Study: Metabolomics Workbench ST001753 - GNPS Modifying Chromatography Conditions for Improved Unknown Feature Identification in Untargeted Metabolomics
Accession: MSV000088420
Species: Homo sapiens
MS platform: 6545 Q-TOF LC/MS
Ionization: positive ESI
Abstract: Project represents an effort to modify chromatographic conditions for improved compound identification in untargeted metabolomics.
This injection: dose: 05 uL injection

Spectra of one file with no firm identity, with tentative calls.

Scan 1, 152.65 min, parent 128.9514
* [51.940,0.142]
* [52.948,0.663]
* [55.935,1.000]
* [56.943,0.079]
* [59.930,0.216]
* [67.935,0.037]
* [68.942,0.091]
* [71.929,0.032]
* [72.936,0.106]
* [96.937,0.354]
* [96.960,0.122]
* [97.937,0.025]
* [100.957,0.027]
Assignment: Likely inorganic or metal-containing ion.

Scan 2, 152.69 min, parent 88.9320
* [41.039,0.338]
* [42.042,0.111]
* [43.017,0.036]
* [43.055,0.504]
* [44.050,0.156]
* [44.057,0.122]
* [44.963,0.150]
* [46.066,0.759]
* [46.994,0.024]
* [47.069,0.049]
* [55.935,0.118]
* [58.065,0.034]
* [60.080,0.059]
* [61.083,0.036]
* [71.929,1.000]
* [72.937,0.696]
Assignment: Reads as iron adduct ion (FeHO2+).

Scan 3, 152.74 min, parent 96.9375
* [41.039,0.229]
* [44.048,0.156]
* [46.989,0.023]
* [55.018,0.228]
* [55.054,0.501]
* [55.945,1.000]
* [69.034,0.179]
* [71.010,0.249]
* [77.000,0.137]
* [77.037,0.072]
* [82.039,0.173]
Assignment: Likely inorganic or metal-containing ion. A better scan would help confirm this.

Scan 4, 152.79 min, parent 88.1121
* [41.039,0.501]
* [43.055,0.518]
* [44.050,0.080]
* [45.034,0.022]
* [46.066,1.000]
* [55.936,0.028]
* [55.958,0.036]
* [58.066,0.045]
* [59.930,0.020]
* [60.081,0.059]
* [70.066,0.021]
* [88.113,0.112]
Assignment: Neutral losses: C3H6 to 46.066, C2H7N to 43.055. Likely formula C5H13N ([M+H]+, ion C5H14N+).
Chance of each structure for C5H13N [M+H]+: N-ethylpropan-1-amine, CCCNCC, p=16%; N,N-dimethylpropan-1-amine, CCCN(C)C, p=8%; N-ethylpropan-2-amine, CCNC(C)C, p=4%; methanidyl-methyl-propan-2-ylazanium, [CH2-][NH+](C)C(C)C, p=3%; not listed, p=69%

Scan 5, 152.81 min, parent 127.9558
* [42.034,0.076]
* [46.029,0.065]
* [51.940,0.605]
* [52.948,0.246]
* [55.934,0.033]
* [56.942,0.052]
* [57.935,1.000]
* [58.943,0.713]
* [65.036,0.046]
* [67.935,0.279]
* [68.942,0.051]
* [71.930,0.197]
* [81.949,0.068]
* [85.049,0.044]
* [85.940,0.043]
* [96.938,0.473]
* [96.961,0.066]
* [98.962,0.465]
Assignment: Likely inorganic or metal-containing ion.

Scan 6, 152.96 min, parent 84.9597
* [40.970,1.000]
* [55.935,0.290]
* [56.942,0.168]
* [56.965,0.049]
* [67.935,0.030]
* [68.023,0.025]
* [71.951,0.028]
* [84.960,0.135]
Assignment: Likely inorganic or metal-containing ion.

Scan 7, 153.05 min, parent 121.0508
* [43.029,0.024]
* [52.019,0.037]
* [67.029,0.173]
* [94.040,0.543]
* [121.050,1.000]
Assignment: Neutral losses: HCN to 94.040. [M+H]+ of C5H4N4, probably Purine, c1ncc2nc[nH]c2n1.
Chance of each structure for C5H4N4 [M+H]+: Purine, c1ncc2nc[nH]c2n1, p=86%; not listed, p=14%

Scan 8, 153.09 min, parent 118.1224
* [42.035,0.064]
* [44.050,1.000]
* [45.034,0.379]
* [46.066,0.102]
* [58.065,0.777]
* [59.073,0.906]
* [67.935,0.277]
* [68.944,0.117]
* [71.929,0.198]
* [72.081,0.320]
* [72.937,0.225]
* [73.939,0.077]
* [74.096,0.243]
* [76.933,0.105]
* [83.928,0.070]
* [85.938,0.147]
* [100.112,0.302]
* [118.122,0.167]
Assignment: Neutral losses: H2O to 100.112, C2H6O to 72.081. [M+H]+ of C6H15NO, probably N,N-Diethylethanolamine, CCN(CC)CCO.
Chance of each structure for C6H15NO [M+H]+: N,N-Diethylethanolamine, CCN(CC)CCO, p=77%; not listed, p=23%

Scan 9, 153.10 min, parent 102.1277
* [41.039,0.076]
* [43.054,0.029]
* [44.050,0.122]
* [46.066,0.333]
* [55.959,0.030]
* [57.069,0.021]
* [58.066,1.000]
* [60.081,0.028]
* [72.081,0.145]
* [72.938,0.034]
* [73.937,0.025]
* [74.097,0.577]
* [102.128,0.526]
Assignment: Neutral losses: C2H4 to 74.097, C4H8 to 46.066. [M+H]+ of C6H15N, probably Triethylamine, CCN(CC)CC. Class: Organonitrogen compounds.
Chance of each structure for C6H15N [M+H]+: Triethylamine, CCN(CC)CC, p=80%; not listed, p=20%

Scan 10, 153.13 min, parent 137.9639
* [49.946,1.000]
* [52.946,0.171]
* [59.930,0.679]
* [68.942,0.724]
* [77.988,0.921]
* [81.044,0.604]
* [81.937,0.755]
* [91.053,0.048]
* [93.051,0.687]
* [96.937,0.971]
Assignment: Likely inorganic or metal-containing ion.

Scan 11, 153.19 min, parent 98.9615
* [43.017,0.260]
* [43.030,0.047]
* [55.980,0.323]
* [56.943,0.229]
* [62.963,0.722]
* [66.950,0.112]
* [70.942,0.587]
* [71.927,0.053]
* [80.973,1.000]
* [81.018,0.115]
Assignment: Likely inorganic or metal-containing ion.

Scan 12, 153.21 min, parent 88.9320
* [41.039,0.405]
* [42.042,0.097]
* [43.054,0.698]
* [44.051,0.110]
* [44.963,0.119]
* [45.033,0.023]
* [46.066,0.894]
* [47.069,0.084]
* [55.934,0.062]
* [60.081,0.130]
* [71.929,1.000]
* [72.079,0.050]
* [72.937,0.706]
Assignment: Reads as iron adduct ion (FeHO2+).

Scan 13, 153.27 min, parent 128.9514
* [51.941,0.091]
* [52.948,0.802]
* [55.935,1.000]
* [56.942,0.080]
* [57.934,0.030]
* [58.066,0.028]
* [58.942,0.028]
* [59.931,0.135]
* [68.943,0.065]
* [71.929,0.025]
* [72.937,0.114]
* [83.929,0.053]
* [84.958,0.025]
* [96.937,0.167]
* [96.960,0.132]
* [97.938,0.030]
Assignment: Likely inorganic or metal-containing ion.

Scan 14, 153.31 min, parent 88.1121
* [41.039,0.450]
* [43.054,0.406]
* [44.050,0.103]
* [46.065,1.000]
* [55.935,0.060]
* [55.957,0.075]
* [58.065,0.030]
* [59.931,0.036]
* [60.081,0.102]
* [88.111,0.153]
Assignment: Neutral losses: C2H4 to 60.081, C3H6 to 46.065, C2H7N to 43.054. Likely formula C5H13N ([M+H]+, ion C5H14N+). Class: Organonitrogen compounds.
Chance of each structure for C5H13N [M+H]+: N-ethylpropan-1-amine, CCCNCC, p=16%; N,N-dimethylpropan-1-amine, CCCN(C)C, p=8%; N-ethylpropan-2-amine, CCNC(C)C, p=4%; methanidyl-methyl-propan-2-ylazanium, [CH2-][NH+](C)C(C)C, p=3%; not listed, p=69%

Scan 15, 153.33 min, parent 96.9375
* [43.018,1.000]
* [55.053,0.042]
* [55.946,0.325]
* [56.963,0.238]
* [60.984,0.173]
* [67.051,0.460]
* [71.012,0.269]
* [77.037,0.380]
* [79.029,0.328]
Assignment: No confident formula. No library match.
